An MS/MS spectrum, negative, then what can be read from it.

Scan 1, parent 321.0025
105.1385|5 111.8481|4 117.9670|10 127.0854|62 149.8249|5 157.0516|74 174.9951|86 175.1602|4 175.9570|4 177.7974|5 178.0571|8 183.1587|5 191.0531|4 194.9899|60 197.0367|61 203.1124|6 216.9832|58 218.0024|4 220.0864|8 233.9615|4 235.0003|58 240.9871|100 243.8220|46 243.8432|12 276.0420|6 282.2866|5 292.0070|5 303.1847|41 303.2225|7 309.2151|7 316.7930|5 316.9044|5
Losses from the precursor: C3H2O3 to 235.0003. RT = 983 s Collision energy 20.

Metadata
MS platform: Agilent 6560 Ion Mobility
Preparation in this study: Cell lysis, methanol protein precipitation, MTBE liquid-liquid extraction with SPLASH LIPIDOMIX; hydrophobic phase analysed by reversed-phase LC-MS (Hypersil GOLD aQ) on Agilent 6560 ion mobility, negative mode.
Sample: method: negative mode, DDA, reversed phase lipidomics; run type: pooled QC; material: Kidney; chromatography: Reversed phase; Thermo Hypersil GOLD aQ (100 x 2.1mm,1.9um)
Project: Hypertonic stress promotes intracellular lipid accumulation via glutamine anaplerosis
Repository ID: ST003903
